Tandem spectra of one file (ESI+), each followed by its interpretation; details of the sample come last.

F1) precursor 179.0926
56.0138 23 C2H2NO+ loss of C6H9N3
59.0496 11 C3H7O+ loss of C5H4N4
64.9809 4
68.0499 8 C4H6N+ loss of C4H5N3O
95.0608 36 C5H7N2+ loss of C3H4N2O
96.0561 4 C4H6N3+ loss of C4H5NO
97.0397 11 C4H5N2O+ loss of C4H6N2
119.0322 5
120.0555 8 C6H6N3+ loss of C2H5NO
137.0820 100 C6H9N4+ loss of C2H2O
179.0918 12 precursor
Assignment: Likely formula C8H10N4O ([M+H]+, ion C8H11N4O+). (p = 0.89). Retention time: 7.8 min.

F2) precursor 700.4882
57.0705 21 C4H9+
67.0548 7 C5H7+
69.0704 10 C5H9+
71.0860 15 C5H11+
81.0703 15 C6H9+
83.0860 10 C6H11+
85.1015 10 C6H13+
95.0858 18 C7H11+
109.1014 11 C8H13+
120.9662 100
164.0082 89 C2H8NNaO4P+
537.4866 37 C32H66NaO4+ loss of C4H6NO4P
559.4689 31
657.4460 7 C34H67NaO8P+ loss of C2H5N
Assignment: The ion is C36H72NNaO8P+. (p = 0.99). Retention time: 8.0 min.

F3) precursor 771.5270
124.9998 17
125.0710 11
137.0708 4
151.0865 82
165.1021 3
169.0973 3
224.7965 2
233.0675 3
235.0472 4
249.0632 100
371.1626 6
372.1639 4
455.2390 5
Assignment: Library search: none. No confident formula. Fragments with one fitting formula: 151.0865 C8H11N2O+, 125.0710 C6H9N2O+. Retention time: 8.0 min.

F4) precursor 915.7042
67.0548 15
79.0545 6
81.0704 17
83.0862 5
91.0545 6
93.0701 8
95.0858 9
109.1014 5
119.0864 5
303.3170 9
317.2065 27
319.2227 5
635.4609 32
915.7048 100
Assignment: Ion formula probably C57H96NaO7+. Retention time: 8.0 min.

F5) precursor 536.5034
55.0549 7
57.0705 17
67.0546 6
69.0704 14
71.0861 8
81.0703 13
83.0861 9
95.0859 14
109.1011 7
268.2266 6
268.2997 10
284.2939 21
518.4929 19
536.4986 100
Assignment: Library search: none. No confident formula. Fragments with one fitting formula: 109.1011 C8H13+, 95.0859 C7H11+, 83.0861 C6H11+, 81.0703 C6H9+, 71.0861 C5H11+, 69.0704 C5H9+, 67.0546 C5H7+, 57.0705 C4H9+. Retention time: 8.0 min.

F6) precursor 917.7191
67.0548 11 C5H7+
81.0704 15 C6H9+
93.0704 5 C7H9+
95.0859 13 C7H11+
101.9665 6
109.1014 5 C8H13+
156.1831 5
303.3209 12
319.2231 17
499.5377 5
621.4877 7
630.9954 5
637.4812 23 C39H66NaO5+
917.7175 100 precursor
Assignment: Ion formula probably C57H98NaO7+. This scan alone may not settle the call. (p = 0.70). Retention time: 7.8 min.

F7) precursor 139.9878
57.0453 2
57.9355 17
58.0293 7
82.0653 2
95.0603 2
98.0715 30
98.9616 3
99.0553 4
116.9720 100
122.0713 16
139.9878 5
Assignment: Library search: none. No confident formula. Retention time: 7.8 min.

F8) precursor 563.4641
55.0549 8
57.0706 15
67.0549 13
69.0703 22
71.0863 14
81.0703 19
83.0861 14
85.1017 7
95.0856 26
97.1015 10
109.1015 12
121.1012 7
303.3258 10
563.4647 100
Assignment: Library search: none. Candidate ion formulas, none certain: C33H64NaO5+ (51% of fragment height). Fragments with one fitting formula: 121.1012 C9H13+, 109.1015 C8H13+, 97.1015 C7H13+, 95.0856 C7H11+, 85.1017 C6H13+, 83.0861 C6H11+, 81.0703 C6H9+, 69.0703 C5H9+. Retention time: 8.0 min.

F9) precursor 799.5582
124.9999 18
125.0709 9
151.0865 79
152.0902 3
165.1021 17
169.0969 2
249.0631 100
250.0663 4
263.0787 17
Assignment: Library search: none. No confident formula. Fragments with one fitting formula: 165.1021 C9H13N2O+, 151.0865 C8H11N2O+, 125.0709 C6H9N2O+. Retention time: 8.0 min.

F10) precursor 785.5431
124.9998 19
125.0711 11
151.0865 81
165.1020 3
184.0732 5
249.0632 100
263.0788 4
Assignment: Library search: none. No confident formula. Fragments with one fitting formula: 151.0865 C8H11N2O+, 125.0711 C6H9N2O+. Retention time: 8.0 min.

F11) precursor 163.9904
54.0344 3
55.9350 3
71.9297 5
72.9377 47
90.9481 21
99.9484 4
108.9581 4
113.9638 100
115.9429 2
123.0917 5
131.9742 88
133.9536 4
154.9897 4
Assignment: Reads as inorganic or metal-containing ion. (p = 0.80). Retention time: 7.9 min.

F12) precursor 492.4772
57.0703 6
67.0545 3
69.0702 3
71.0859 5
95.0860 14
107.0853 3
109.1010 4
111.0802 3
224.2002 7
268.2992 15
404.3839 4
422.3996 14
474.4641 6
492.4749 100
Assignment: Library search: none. No confident formula. Fragments with one fitting formula: 111.0802 C7H11O+, 109.1010 C8H13+, 95.0860 C7H11+, 71.0859 C5H11+, 69.0702 C5H9+, 67.0545 C5H7+, 57.0703 C4H9+. Retention time: 7.9 min.

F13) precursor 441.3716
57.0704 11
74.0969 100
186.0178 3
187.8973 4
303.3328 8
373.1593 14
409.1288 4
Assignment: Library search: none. No confident formula. Fragments with one fitting formula: 74.0969 C4H12N+, 57.0704 C4H9+. Retention time: 8.0 min.

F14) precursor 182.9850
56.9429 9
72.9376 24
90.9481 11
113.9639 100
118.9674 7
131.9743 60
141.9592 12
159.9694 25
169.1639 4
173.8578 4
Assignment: Reads as inorganic or metal-containing ion. (p = 0.80). Retention time: 7.8 min.

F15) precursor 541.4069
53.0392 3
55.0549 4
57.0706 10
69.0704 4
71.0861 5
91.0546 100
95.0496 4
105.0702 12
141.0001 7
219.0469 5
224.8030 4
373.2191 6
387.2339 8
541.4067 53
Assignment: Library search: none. No confident formula. Fragments with one fitting formula: 105.0702 C8H9+, 91.0546 C7H7+, 71.0861 C5H11+. Often a marker: 91.0546 (benzyl or tropylium); isomers are possible. Retention time: 7.8 min.

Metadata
Species: Streptomyces sp.
MS platform: Q Exactive HF
Dataset: Tuebingen Natural Product discover Class
Tags: Natural compounds, Streptomyces
